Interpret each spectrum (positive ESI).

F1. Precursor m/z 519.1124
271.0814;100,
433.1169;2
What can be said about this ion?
Best ion formula, uncertain: C24H23O13+. This scan alone may not settle the call. RT 50.6 min. Collision energy 35.
Peaks:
271.0814 C12H15O7+
Chance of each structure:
Pelargonidin 3-O-(6-O-malonyl-glucoside), O=C(O)CC(=O)OCC1OC(Oc2cc3c(O)cc(O)cc3[o+]c2-c2ccc(O)cc2)C(O)C(O)C1O as [M]+, p=0.14
Malonylgenistin, O=C(O)CC(=O)OCC1OC(Oc2cc(O)c3c(=O)c(-c4ccc(O)cc4)coc3c2)C(O)C(O)C1O as [M+H]+, p=0.09
O=C(O)CC(=O)OCC1OC(Oc2cc(O)c3c(=O)cc(-c4ccc(O)cc4)oc3c2)C(O)C(O)C1O as [M+H]+, p=0.03
other, p=0.74

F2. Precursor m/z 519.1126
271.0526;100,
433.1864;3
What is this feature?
Best ion formula, uncertain: C24H23O13+. This scan alone may not settle the call. RT 50.6 min. Collision energy 35.

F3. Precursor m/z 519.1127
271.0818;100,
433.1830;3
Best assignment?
Best ion formula, uncertain: C24H23O13+. This scan alone may not settle the call. RT 50.6 min. Collision energy 35.
Peaks:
271.0818 C12H15O7+
Chance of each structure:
Pelargonidin 3-O-(6-O-malonyl-glucoside), O=C(O)CC(=O)OCC1OC(Oc2cc3c(O)cc(O)cc3[o+]c2-c2ccc(O)cc2)C(O)C(O)C1O as [M]+, p=0.14
Malonylgenistin, O=C(O)CC(=O)OCC1OC(Oc2cc(O)c3c(=O)c(-c4ccc(O)cc4)coc3c2)C(O)C(O)C1O as [M+H]+, p=0.09
O=C(O)CC(=O)OCC1OC(Oc2cc(O)c3c(=O)cc(-c4ccc(O)cc4)oc3c2)C(O)C(O)C1O as [M+H]+, p=0.03
other, p=0.74

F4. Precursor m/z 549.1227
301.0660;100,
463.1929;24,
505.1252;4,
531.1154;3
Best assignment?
Best ion formula, uncertain: C25H25O14+. RT 50.9 min. Collision energy 35.
Chance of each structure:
Peonidin 3-(6''-malonyl-glucoside), COc1cc(-c2[o+]c3cc(O)cc(O)c3cc2OC2OC(COC(=O)CC(=O)O)C(O)C(O)C2O)ccc1O as [M]+, p=0.11
COc1c(OC2OC(COC(=O)CC(=O)O)C(O)C(O)C2O)cc2oc(-c3ccc(O)cc3)cc(=O)c2c1O as [M+H]+, p=0.06
Luteolin 4'-methyl ether 7-(6''-malonylglucoside), COc1ccc(-c2cc(=O)c3c(O)cc(OC4OC(COC(=O)CC(=O)O)C(O)C(O)C4O)cc3o2)cc1O as [M+H]+, p=0.05
Chrysoeriol 7-O-(6''-malonyl-glucoside), COc1cc(-c2cc(=O)c3c(O)cc(OC4OC(COC(=O)CC(=O)O)C(O)C(O)C4O)cc3o2)ccc1O as [M+H]+, p=0.05
other, p=0.73

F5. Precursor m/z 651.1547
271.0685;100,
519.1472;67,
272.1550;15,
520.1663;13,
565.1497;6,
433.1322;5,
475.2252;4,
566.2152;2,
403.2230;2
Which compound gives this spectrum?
Best ion formula, uncertain: C29H31O17+. This scan alone may not settle the call. RT 51.3 min. Collision energy 35.

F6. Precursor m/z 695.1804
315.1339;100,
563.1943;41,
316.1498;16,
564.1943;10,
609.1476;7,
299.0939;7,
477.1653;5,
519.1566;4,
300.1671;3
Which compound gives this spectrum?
Candidate ion formulas, none certain: C25H36N4O17P+ (94% of fragment height). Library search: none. RT 52.1 min. Collision energy 35.

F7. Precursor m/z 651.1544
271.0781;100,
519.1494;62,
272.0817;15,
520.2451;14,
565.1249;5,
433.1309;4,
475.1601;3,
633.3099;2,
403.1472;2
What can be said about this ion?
Composition C29H31O17+; not identified further. This scan alone may not settle the call. RT 54.7 min. Collision energy 35.

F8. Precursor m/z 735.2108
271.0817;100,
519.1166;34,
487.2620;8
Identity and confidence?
Candidate ion formulas, none certain: C30H43N2O15S2+ (100% of fragment height). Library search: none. RT 58.9 min. Collision energy 35.

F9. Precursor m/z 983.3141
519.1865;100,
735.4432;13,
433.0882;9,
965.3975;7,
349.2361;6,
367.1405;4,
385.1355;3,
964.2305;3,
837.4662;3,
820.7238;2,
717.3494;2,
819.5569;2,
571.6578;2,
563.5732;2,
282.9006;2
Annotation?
Best ion formula, uncertain: C46H56NaO22+. RT 59.8 min. Collision energy 35.
Peaks:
519.1865 C26H31O11+
433.0882 C22H18NaO8+

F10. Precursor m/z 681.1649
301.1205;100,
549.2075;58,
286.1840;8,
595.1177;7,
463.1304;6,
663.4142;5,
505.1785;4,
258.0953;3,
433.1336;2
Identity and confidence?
Candidate ion formulas, none certain: C22H39N2O18P2+ (87% of fragment height). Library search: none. RT 60.8 min. Collision energy 35.

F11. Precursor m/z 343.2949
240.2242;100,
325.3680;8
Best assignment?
Best ion formula, uncertain: C19H39N2O3+. This scan alone may not settle the call. Some main peaks are unassigned, so the spectrum may be mixed. RT 65.6 min. Collision energy 35.

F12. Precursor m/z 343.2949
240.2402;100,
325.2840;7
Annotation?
Best ion formula, uncertain: C19H39N2O3+. RT 65.7 min. Collision energy 35.

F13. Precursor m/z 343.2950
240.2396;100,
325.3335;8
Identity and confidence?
Best ion formula, uncertain: C19H39N2O3+. This scan alone may not settle the call. RT 65.7 min. Collision energy 35.

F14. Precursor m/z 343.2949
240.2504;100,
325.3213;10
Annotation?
Best ion formula, uncertain: C19H39N2O3+. This scan alone may not settle the call. Some main peaks are unassigned, so the spectrum may be mixed. RT 65.8 min. Collision energy 35.

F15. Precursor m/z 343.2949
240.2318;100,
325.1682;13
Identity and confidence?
Composition C19H39N2O3+; not identified further. RT 65.8 min. Collision energy 35.
Peaks:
240.2318 C15H30NO+ loss of C4H9NO2

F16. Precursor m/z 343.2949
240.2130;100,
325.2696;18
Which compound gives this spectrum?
Best ion formula, uncertain: C19H39N2O3+. This scan alone may not settle the call. Some main peaks are unassigned, so the spectrum may be mixed. RT 65.8 min. Collision energy 35.

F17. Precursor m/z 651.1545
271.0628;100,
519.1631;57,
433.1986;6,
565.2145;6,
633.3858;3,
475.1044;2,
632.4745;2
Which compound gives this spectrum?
Candidate ion formulas, none certain: C23H32N4O16P+ (78% of fragment height). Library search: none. RT 65.9 min. Collision energy 35.

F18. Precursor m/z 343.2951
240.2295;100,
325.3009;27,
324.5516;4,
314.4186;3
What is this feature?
Best ion formula, uncertain: C19H39N2O3+. Some main peaks are unassigned, so the spectrum may be mixed. RT 65.9 min. Collision energy 35.

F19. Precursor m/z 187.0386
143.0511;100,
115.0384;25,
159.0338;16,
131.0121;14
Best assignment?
Reads as inorganic or metal-containing ion. This scan alone may not settle the call. RT 66.7 min. Collision energy 35.

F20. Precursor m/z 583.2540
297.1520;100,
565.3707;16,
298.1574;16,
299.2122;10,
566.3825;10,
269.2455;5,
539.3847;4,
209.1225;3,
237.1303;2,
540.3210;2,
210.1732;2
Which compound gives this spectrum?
Candidate ion formulas, none certain: C31H37F2N4O3S+ (61% of fragment height). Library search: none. RT 68.6 min. Collision energy 35.

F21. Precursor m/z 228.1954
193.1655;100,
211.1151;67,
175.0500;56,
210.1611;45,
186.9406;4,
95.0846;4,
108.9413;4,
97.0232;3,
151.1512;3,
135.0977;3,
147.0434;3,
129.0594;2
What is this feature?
Best ion formula, uncertain: C13H26NO2+. Some main peaks are unassigned, so the spectrum may be mixed. RT 70.3 min. Collision energy 35.

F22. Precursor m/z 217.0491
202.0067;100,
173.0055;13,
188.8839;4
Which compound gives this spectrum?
Composition C12H9O4+; not identified further. This scan alone may not settle the call. Some main peaks are unassigned, so the spectrum may be mixed. RT 71.5 min. Collision energy 35.

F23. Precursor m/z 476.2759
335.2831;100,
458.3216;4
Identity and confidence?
A weak lead: LPE 18:3, C23H42NO7P, [M+H]+. This scan alone may not settle the call. RT 73.7 min. Collision energy 35.
Peaks:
335.2831 C21H37NO2+•

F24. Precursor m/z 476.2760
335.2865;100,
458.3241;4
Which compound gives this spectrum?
Best ion formula, uncertain: C23H43NO7P+. Class: Glycerophospholipids. This scan alone may not settle the call. RT 73.7 min. Collision energy 35.

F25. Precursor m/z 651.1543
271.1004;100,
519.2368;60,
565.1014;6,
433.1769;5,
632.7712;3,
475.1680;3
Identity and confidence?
Composition C29H31O17+; not identified further. This scan alone may not settle the call. RT 74.5 min. Collision energy 35.

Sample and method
Listed for the study as a whole: Petroselinum crispum, blank sample
Mass spectrometer: LTQ-FT (Thermo Fisher Scientific)
Sample: tissue: shoot; organism: Petroselinum crispum; treatment: cultivation shelf grown; cultivar: Paramount
Project: LC-MS analysis of parsley
